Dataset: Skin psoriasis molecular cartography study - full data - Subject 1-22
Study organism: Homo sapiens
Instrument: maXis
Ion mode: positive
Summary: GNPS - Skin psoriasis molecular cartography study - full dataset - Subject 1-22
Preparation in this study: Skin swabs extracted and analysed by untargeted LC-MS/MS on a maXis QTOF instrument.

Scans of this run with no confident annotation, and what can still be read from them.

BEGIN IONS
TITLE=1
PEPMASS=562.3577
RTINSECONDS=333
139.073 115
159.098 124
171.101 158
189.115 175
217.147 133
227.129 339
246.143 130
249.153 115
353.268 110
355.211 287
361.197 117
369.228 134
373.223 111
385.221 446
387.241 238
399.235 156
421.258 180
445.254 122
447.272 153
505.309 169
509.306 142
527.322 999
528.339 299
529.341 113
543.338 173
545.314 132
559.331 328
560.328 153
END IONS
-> Ion formula probably C26H53NNaO10+. Another ion of the same compound would help confirm this. (p = 0.56).
Peak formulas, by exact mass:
- 139.073 = C6H12NaO2+
- 171.101 = C9H15O3+
- 189.115 = C12H15NO+•
- 217.147 = C14H19NO+•
- 227.129 = C12H19O4+
- 249.153 = C18H19N+•
- 353.268 = C19H38NaO4+
- 355.211 = C17H32NaO6+
- 385.221 = C18H34NaO7+ loss of C8H19NO3
- 399.235 = C19H36NaO7+ loss of C7H17NO3
- 421.258 = C24H37O6+ loss of C2H16NNaO4

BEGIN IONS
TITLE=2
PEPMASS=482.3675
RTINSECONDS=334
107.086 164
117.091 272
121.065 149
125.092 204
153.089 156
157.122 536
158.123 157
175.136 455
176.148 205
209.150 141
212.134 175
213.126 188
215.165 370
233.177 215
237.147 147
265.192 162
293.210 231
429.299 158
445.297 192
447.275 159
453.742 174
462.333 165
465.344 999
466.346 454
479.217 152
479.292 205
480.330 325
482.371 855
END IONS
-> Ion formula C24H52NO8+; adduct and structure open. This scan alone may not settle the call.

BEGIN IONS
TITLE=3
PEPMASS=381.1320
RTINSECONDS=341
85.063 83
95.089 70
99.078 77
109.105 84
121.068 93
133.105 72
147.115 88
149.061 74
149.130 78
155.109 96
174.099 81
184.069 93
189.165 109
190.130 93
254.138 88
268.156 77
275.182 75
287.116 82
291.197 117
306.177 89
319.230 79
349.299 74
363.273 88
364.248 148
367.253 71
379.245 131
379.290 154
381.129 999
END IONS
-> Ion formula probably C20H22NaO6+. This scan alone may not settle the call.

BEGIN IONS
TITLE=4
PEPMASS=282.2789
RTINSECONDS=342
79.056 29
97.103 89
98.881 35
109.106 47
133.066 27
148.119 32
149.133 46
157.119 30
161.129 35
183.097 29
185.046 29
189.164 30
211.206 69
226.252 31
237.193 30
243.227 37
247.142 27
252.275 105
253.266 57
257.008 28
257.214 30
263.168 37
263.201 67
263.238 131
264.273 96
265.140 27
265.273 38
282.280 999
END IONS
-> Ion formula probably C18H36NO+.

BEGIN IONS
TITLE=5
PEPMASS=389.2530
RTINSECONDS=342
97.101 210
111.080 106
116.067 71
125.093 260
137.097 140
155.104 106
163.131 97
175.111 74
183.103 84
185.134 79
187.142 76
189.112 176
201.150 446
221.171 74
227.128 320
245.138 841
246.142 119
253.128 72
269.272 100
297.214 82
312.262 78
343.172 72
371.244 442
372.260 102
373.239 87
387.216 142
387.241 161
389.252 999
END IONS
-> Ion formula probably C20H37O7+.
Peak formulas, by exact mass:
- 97.101 = C7H13+
- 111.080 = C7H11O+
- 137.097 = C9H13O+
- 163.131 = C8H19O3+
- 175.111 = C12H15O+
- 185.134 = C14H17+
- 189.112 = C9H17O4+
- 201.150 = C11H21O3+ loss of C9H16O4
- 227.128 = C12H19O4+ loss of C8H18O3
- 245.138 = C12H21O5+ loss of C8H16O2
- 253.128 = C10H21O7+ loss of C10H16
- 371.244 = C20H35O6+ loss of H2O
- 389.252 = C20H37O7+ (precursor)

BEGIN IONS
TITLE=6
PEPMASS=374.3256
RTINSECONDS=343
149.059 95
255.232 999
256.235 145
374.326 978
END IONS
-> [M]+ of C21H44NO4; a weak lead is bis(2-hydroxyethyl)-methyl-(2-tetradecanoyloxyethyl)azanium, CCCCCCCCCCCCCC(=O)OCC[N+](C)(CCO)CCO or something close to it. (p = 0.51).
Peak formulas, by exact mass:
- 255.232 = C16H31O2+ loss of C5H13NO2
- 374.326 = C21H44NO4+ (precursor)
Ranked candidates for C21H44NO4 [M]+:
- bis(2-hydroxyethyl)-methyl-(2-tetradecanoyloxyethyl)azanium, CCCCCCCCCCCCCC(=O)OCC[N+](C)(CCO)CCO (0.51)
- none of these (0.49)

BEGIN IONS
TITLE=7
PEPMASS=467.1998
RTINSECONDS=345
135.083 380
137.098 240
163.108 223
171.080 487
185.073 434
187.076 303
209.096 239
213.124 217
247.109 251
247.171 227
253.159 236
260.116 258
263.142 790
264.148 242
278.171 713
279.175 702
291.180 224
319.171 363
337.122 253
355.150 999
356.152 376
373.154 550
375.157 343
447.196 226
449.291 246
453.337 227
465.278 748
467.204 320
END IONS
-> Ion formula C25H33ClFO5+; adduct and structure open. Class: Steroids and steroid derivatives. (p = 1.00).
Peak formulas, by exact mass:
- 135.083 = C6H12FO2+
- 137.098 = C6H14FO2+
- 171.080 = C12H11O+
- 247.109 = C12H20ClO3+
- 319.171 = C19H24FO3+ loss of C6H9ClO2
- 373.154 = C22H26ClO3+ loss of C3H7FO2
- 375.157 = C21H24FO5+ loss of C4H9Cl
- 447.196 = C25H32ClO5+ loss of HF
- 467.204 = C25H33ClFO5+ (precursor)

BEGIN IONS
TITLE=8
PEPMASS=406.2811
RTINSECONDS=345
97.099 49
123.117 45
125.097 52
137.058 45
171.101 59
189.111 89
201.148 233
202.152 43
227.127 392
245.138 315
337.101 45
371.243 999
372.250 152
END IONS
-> Ion formula probably C20H40NO7+.
Peak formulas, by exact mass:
- 123.117 = C9H15+
- 125.097 = C8H13O+
- 171.101 = C9H15O3+
- 189.111 = C9H17O4+
- 201.148 = C11H21O3+
- 245.138 = C12H21O5+ loss of C8H19NO2
- 371.243 = C20H35O6+ loss of H2O + NH3

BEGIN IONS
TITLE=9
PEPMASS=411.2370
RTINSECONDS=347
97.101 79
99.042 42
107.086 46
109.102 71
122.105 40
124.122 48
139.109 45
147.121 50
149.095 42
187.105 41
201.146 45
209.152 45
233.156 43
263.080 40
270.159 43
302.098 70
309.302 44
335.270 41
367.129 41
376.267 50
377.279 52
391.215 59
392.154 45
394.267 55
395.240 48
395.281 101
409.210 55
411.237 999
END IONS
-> Ion formula probably C20H36NaO7+. Another ion of the same compound would help confirm this.

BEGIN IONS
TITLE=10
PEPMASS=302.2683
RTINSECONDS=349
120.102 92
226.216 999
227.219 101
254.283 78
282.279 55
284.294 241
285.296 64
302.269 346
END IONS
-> Ion formula probably C17H36NO3+. This scan alone may not settle the call. (p = 0.77).
Peak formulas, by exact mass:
- 120.102 = C5H14NO2+ loss of C12H22O
- 226.216 = C14H28NO+ loss of C3H8O2
- 302.269 = C17H36NO3+ (precursor)

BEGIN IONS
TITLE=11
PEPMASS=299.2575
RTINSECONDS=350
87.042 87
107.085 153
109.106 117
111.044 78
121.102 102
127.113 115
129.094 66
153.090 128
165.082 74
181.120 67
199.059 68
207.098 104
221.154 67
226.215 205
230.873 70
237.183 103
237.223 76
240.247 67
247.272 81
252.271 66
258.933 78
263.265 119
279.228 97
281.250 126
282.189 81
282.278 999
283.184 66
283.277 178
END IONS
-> Ion formula probably C18H35O3+. Some main peaks are unassigned, so the spectrum may be mixed.

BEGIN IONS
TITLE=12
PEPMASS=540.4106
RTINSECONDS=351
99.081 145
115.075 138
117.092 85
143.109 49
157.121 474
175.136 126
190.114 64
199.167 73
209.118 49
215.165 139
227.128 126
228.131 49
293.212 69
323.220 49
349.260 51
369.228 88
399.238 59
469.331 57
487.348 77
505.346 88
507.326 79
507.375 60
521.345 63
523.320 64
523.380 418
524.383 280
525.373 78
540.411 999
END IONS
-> Ion formula C27H58NO9+; adduct and structure open. This scan alone may not settle the call.

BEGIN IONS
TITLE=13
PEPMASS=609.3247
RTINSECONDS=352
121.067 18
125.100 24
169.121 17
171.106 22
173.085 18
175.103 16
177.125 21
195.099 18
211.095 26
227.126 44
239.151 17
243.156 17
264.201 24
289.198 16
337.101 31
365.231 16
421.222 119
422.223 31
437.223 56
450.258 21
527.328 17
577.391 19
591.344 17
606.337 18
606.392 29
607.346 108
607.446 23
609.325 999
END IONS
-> Ion formula probably C30H50NaO11+. Another ion of the same compound would help confirm this.

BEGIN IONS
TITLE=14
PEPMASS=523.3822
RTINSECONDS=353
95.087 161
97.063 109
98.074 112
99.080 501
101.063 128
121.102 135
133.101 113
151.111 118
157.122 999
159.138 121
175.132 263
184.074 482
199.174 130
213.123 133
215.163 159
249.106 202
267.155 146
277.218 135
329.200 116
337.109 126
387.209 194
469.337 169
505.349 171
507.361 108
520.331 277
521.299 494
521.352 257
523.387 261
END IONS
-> Fragments with one fitting formula: 133.101 C10H13+, 121.102 C9H13+.

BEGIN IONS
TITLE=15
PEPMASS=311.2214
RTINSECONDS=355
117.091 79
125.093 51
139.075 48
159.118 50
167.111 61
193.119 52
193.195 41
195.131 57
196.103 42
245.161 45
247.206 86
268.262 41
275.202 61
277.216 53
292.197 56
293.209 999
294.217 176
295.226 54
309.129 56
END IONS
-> Ion C18H31O4+, likely [M+H]+ of C18H30O4; structure open. (p = 0.84).
Peak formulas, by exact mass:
- 117.091 = C6H13O2+ loss of C12H18O2
- 139.075 = C8H11O2+ loss of C10H20O2
- 193.195 = C14H25+ loss of C4H6O4
- 247.206 = C17H27O+ loss of CH2O2 + H2O
- 275.202 = C18H27O2+ loss of 2 H2O
- 293.209 = C18H29O3+ loss of H2O
- 294.217 = C18H30O3+•

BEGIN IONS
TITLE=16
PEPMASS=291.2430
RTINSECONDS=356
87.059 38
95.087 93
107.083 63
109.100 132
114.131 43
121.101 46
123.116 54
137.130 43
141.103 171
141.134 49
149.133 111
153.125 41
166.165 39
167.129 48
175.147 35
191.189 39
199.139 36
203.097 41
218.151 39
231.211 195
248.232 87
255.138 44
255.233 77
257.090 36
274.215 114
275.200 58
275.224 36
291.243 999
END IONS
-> Ion formula probably C18H31N2O+.

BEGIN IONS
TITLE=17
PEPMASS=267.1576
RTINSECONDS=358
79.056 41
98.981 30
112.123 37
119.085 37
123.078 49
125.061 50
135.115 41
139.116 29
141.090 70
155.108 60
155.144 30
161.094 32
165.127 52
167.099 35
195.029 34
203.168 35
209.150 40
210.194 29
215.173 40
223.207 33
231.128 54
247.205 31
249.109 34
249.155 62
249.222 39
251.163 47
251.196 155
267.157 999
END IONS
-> Ion formula probably C15H23O4+. This scan alone may not settle the call.

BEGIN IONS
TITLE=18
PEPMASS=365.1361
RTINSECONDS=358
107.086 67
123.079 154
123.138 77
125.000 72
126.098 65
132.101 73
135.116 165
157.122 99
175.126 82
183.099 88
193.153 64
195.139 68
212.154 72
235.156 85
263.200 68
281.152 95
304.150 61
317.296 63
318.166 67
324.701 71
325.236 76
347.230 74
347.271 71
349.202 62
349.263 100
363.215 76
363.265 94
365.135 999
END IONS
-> Ion formula probably C20H22NaO5+.

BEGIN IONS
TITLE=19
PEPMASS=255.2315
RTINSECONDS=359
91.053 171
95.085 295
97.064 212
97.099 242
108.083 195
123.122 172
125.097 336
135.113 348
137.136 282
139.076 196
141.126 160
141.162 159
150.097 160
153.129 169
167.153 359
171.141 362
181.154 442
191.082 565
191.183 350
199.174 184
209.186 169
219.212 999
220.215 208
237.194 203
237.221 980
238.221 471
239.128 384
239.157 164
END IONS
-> Ion formula C16H31O2+; adduct and structure open. Some main peaks are unassigned, so the spectrum may be mixed.
